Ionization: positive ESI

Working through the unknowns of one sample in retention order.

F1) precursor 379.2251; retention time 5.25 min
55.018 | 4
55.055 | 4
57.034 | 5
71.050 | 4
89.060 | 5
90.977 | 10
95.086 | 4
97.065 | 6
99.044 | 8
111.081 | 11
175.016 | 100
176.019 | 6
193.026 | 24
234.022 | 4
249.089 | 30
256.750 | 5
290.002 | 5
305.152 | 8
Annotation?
Fragments with one fitting formula: 111.081 C7H11O+, 99.044 C5H7O2+, 97.065 C6H9O+, 89.060 C4H9O2+, 57.034 C3H5O+. Ranked ion formulas (unconfirmed): C18H36O6P+, score 0.23.

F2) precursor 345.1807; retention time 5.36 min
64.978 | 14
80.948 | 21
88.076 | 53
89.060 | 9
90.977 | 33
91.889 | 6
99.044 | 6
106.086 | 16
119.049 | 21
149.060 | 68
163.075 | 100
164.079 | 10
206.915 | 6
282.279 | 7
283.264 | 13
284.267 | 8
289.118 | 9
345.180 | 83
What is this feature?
Tentatively butyl 3-dibutoxyphosphorylpropanoate, CCCCOC(=O)CCP(=O)(OCCCC)OCCCC (C15H31O5P, [M+Na]+). This ion alone may not settle the call.
Fragment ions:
- m/z 89.060 C4H9O2+
- m/z 99.044 C5H7O2+
- m/z 119.049 C8H7O+
- m/z 149.060 C9H9O2+
- m/z 163.075 C10H11O2+
- m/z 289.118 C11H23NaO5P+ (loss of C4H8)
- m/z 345.180 C15H31NaO5P+ precursor

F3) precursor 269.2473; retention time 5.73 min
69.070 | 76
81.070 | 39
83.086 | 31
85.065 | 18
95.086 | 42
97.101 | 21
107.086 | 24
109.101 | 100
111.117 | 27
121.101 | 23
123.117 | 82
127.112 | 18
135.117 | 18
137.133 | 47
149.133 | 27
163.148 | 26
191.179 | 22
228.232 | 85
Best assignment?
Ion C17H33O2+, likely [M+H]+ of C17H32O2; structure open.
Possible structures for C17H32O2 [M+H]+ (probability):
- CC(O)CC1C(C)(O)CCC2C(C)(C)CCCC21C 16%
- other 84%
Fragment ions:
- m/z 69.070 C5H9+
- m/z 81.070 C6H9+
- m/z 83.086 C6H11+
- m/z 85.065 C5H9O+
- m/z 95.086 C7H11+
- m/z 97.101 C7H13+
- m/z 107.086 C8H11+
- m/z 109.101 C8H13+
- m/z 111.117 C8H15+
- m/z 121.101 C9H13+
- m/z 123.117 C9H15+
- m/z 127.112 C8H15O+
- m/z 135.117 C10H15+
- m/z 137.133 C10H17+
- m/z 191.179 C14H23+ (loss of C3H10O2)

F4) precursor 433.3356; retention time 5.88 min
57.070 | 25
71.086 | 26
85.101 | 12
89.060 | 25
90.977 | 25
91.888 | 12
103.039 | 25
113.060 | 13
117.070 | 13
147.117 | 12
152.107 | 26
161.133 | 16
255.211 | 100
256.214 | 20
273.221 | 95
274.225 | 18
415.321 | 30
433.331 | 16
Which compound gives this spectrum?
Fragments with one fitting formula: 161.133 C12H17+, 152.107 C9H14NO+, 147.117 C11H15+, 117.070 C9H9+, 113.060 C6H9O2+, 103.039 C4H7O3+, 89.060 C4H9O2+, 85.101 C6H13+, 71.086 C5H11+, 57.070 C4H9+.

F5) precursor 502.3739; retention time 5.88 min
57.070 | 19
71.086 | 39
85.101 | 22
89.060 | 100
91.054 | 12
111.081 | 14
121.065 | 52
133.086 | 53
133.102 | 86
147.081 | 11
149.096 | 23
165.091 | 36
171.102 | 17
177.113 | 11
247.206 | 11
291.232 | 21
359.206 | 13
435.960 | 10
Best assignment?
[M+NH4]+ of C27H48O7; a weak lead is CCCCCCCCCc1ccc(OCCOCCOCCOCCOCCOCCO)cc1 or something close to it.
Possible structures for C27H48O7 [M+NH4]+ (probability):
- CCCCCCCCCc1ccc(OCCOCCOCCOCCOCCOCCO)cc1 32%
- CCCCCCC(C)(C)c1ccc(OCCOCCOCCOCCOCCOCCO)cc1 8%
- CCCCCCCCCc1ccccc1OCCOCCOCCOCCOCCOCCO 6%
- CCC(C)(C)CC(C)(C)c1ccc(OCCOCCOCCOCCOCCOCCO)cc1 (in silico) 3%
- other 51%
Fragment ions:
- m/z 57.070 C4H9+
- m/z 71.086 C5H11+
- m/z 85.101 C6H13+
- m/z 91.054 C7H7+
- m/z 111.081 C7H11O+
- m/z 121.065 C8H9O+
- m/z 133.102 C10H13+
- m/z 147.081 C10H11O+
- m/z 149.096 C10H13O+
- m/z 165.091 C10H13O2+
- m/z 171.102 C9H15O3+
- m/z 247.206 C17H27O+
- m/z 359.206 C18H31O7+

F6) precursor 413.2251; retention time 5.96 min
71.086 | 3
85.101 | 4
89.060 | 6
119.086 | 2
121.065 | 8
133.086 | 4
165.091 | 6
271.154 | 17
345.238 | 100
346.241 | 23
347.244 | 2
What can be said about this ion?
Fragments with one fitting formula: 121.065 C8H9O+, 89.060 C4H9O2+.

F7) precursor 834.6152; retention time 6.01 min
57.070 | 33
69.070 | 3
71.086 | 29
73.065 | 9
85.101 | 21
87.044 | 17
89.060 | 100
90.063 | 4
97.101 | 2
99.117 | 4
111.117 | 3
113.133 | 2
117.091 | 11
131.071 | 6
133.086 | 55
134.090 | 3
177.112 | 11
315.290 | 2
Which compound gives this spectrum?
Ion C41H88NO15+, likely [M+NH4]+ of C41H84O15; structure open. Class: Organooxygen compounds.
Possible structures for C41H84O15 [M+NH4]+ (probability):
- CCCCCCCCCCCCCOCCOCCOCCOCCOCCOCCOCCOCCOCCOCCOCCOCCOCCOCCO 28%
- CC(C)CCCCCCCCCCOCCOCCOCCOCCOCCOCCOCCOCCOCCOCCOCCOCCOCCOCCO 6%
- other 66%
Fragment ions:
- m/z 57.070 C4H9+
- m/z 71.086 C5H11+
- m/z 73.065 C4H9O+
- m/z 85.101 C6H13+
- m/z 87.044 C4H7O2+
- m/z 89.060 C4H9O2+
- m/z 117.091 C6H13O2+
- m/z 131.071 C6H11O3+
- m/z 133.086 C6H13O3+
- m/z 177.112 C8H17O4+

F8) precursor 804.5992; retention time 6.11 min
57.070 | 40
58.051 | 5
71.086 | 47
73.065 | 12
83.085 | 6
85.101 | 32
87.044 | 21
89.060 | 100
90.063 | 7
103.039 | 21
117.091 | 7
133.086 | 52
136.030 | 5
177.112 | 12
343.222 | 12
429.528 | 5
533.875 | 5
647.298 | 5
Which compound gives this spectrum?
Fragments with one fitting formula: 133.086 C6H13O3+, 117.091 C6H13O2+, 103.039 C4H7O3+, 89.060 C4H9O2+, 87.044 C4H7O2+, 85.101 C6H13+, 83.085 C6H11+, 73.065 C4H9O+, 71.086 C5H11+, 57.070 C4H9+.

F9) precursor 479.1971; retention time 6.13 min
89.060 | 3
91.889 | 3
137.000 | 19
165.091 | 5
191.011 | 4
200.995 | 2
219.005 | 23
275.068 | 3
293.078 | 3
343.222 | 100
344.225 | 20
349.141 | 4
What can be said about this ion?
Ranked ion formulas (unconfirmed): C25H32N2NaO4S+, score 0.09.

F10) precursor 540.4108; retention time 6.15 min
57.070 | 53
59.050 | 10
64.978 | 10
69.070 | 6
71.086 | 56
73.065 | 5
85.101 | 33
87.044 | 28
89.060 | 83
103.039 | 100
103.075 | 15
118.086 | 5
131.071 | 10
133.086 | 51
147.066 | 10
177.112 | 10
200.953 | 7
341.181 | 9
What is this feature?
[M+NH4]+ of C27H54O9; a weak lead is CCCCCCCCCCCCCOCCOCCOCCOCCOCCOCCOCC(=O)O or something close to it.
Possible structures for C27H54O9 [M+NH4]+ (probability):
- CCCCCCCCCCCCCOCCOCCOCCOCCOCCOCCOCC(=O)O 67%
- other 33%
Fragment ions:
- m/z 57.070 C4H9+
- m/z 59.050 C3H7O+
- m/z 69.070 C5H9+
- m/z 71.086 C5H11+
- m/z 73.065 C4H9O+
- m/z 85.101 C6H13+
- m/z 87.044 C4H7O2+
- m/z 89.060 C4H9O2+
- m/z 103.039 C4H7O3+
- m/z 103.075 C5H11O2+
- m/z 131.071 C6H11O3+
- m/z 133.086 C6H13O3+
- m/z 147.066 C6H11O4+
- m/z 177.112 C8H17O4+
- m/z 341.181 C14H29O9+

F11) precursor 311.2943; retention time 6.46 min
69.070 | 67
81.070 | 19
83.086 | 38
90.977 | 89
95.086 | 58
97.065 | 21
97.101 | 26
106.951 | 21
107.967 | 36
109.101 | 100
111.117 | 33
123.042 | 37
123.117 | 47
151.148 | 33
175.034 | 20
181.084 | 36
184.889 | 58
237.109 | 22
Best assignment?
Fragments with one fitting formula: 151.148 C11H19+, 123.117 C9H15+, 111.117 C8H15+, 109.101 C8H13+, 97.101 C7H13+, 97.065 C6H9O+, 95.086 C7H11+, 83.086 C6H11+, 81.070 C6H9+, 69.070 C5H9+.

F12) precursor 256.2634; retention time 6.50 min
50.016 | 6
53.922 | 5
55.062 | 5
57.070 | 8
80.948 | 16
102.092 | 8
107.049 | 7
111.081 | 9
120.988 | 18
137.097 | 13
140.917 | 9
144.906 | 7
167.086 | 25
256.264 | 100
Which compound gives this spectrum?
Ion formula C16H34NO+; adduct and structure open. A better scan would help confirm this.

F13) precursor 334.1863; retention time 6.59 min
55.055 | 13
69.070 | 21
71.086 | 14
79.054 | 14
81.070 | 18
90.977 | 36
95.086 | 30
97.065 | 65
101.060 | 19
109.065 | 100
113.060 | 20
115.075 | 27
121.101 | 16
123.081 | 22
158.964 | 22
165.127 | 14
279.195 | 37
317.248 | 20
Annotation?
Ion C15H28NO7+, likely [M+NH4]+ of C15H24O7; structure open. A better scan would help confirm this.
Fragment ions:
- m/z 55.055 C4H7+
- m/z 69.070 C5H9+
- m/z 71.086 C5H11+
- m/z 79.054 C6H7+
- m/z 81.070 C6H9+
- m/z 95.086 C7H11+
- m/z 97.065 C6H9O+
- m/z 101.060 C5H9O2+
- m/z 109.065 C7H9O+
- m/z 113.060 C6H9O2+
- m/z 115.075 C6H11O2+
- m/z 121.101 C9H13+
- m/z 123.081 C8H11O+
- m/z 165.127 C11H17O+

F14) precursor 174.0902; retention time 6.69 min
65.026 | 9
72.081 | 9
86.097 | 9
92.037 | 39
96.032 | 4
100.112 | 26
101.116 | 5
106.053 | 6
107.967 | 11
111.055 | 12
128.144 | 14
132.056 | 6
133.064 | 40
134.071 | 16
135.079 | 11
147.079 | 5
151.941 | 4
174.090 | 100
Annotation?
Neutral losses: HCN to 147.079. Fragments with one fitting formula: 134.071 C7H8N3+, 132.056 C7H6N3+, 100.112 C6H14N+, 86.097 C5H12N+, 72.081 C4H10N+.

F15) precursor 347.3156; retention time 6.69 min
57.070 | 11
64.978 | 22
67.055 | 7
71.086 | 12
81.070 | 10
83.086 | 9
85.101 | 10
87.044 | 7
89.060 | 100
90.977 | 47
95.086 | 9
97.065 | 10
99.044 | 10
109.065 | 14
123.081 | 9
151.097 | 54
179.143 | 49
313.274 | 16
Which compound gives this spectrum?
[M+H]+ of C20H42O4; a weak lead is 2-[2-(2-tetradecoxyethoxy)ethoxy]ethanol, CCCCCCCCCCCCCCOCCOCCOCCO or something close to it. Class: Organooxygen compounds.
Possible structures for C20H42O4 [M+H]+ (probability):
- 2-[2-(2-tetradecoxyethoxy)ethoxy]ethanol, CCCCCCCCCCCCCCOCCOCCOCCO 64%
- other 36%
Fragment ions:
- m/z 57.070 C4H9+
- m/z 67.055 C5H7+
- m/z 71.086 C5H11+
- m/z 81.070 C6H9+
- m/z 83.086 C6H11+
- m/z 85.101 C6H13+
- m/z 87.044 C4H7O2+
- m/z 95.086 C7H11+
- m/z 97.065 C6H9O+
- m/z 99.044 C5H7O2+
- m/z 109.065 C7H9O+
- m/z 123.081 C8H11O+
- m/z 151.097 C6H15O4+
- m/z 179.143 C12H19O+
- m/z 313.274 C19H37O3+ (loss of CH6O)

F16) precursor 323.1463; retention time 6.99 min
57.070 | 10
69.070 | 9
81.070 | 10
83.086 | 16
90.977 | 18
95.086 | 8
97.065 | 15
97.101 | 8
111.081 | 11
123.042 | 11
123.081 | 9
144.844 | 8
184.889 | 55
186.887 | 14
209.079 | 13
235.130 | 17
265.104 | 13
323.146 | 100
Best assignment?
Tentative composition C15H24NaO6+. A better scan would help confirm this.
Fragment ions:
- m/z 57.070 C4H9+
- m/z 69.070 C5H9+
- m/z 81.070 C6H9+
- m/z 83.086 C6H11+
- m/z 95.086 C7H11+
- m/z 97.065 C6H9O+
- m/z 97.101 C7H13+
- m/z 111.081 C7H11O+
- m/z 123.042 C5H8NaO2+
- m/z 123.081 C8H11O+
- m/z 209.079 C9H14NaO4+
- m/z 235.130 C12H20NaO3+ (loss of C3H4O3)
- m/z 265.104 C12H18NaO5+ (loss of C3H6O)
- m/z 323.146 C15H24NaO6+ precursor

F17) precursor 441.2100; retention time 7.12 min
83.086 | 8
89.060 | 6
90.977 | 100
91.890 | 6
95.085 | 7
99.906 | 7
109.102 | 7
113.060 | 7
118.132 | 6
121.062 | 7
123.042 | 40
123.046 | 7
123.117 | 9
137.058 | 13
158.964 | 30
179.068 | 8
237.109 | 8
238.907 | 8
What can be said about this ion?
Fragments with one fitting formula: 123.117 C9H15+, 113.060 C6H9O2+, 109.102 C8H13+, 95.085 C7H11+, 89.060 C4H9O2+, 83.086 C6H11+.

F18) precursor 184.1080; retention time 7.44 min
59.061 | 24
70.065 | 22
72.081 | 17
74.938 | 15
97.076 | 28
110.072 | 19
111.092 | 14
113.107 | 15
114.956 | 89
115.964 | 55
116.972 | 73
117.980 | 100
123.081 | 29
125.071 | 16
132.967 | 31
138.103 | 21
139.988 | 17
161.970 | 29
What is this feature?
Tentative composition C8H14N3O2+. This ion alone may not settle the call. Much of the strong signal is not assigned to this ion.

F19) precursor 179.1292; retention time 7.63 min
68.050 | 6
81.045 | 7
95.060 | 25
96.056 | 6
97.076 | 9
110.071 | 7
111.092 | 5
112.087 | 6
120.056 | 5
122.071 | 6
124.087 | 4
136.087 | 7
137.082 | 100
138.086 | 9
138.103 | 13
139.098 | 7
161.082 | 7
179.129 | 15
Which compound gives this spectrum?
Ion C9H15N4+, likely [M+H]+ of C9H14N4; structure open.
Fragment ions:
- m/z 68.050 C4H6N+
- m/z 81.045 C4H5N2+ (loss of C5H10N2)
- m/z 95.060 C5H7N2+ (loss of C4H8N2)
- m/z 96.056 C4H6N3+ (loss of C5H9N)
- m/z 97.076 C5H9N2+ (loss of C4H6N2)
- m/z 110.071 C5H8N3+ (loss of C4H7N)
- m/z 111.092 C6H11N2+ (loss of C3H4N2)
- m/z 112.087 C5H10N3+ (loss of C4H5N)
- m/z 120.056 C6H6N3+ (loss of C3H9N)
- m/z 122.071 C6H8N3+ (loss of C3H7N)
- m/z 124.087 C6H10N3+ (loss of C3H5N)
- m/z 136.087 C7H10N3+ (loss of C2H5N)
- m/z 137.082 C6H9N4+ (loss of C3H6)
- m/z 138.103 C7H12N3+ (loss of C2H3N)
- m/z 139.098 C6H11N4+ (loss of C3H4)
- m/z 179.129 C9H15N4+ precursor

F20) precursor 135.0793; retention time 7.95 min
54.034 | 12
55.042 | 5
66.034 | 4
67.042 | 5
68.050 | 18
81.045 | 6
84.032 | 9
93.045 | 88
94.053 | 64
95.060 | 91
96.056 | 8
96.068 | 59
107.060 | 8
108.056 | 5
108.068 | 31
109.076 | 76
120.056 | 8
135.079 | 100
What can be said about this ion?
Neutral losses: HCN to 108.068. Fragments with one fitting formula: 120.056 C6H6N3+, 108.056 C5H6N3+, 107.060 C6H7N2+, 96.056 C4H6N3+, 95.060 C5H7N2+, 93.045 C5H5N2+, 81.045 C4H5N2+, 68.050 C4H6N+.

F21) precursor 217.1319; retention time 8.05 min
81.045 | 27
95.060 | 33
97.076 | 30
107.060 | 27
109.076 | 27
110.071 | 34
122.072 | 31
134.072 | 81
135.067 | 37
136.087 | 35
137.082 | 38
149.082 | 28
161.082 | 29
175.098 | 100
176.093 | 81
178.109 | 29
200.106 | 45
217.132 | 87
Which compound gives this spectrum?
Neutral losses: NH3 to 200.106. Fragments with one fitting formula: 161.082 C8H9N4+, 149.082 C7H9N4+, 109.076 C6H9N2+, 107.060 C6H7N2+, 97.076 C5H9N2+, 95.060 C5H7N2+, 81.045 C4H5N2+.

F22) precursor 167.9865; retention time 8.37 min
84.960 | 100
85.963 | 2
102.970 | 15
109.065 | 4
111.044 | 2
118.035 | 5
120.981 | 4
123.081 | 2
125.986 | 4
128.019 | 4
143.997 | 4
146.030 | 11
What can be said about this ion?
Likely inorganic or metal-containing ion.
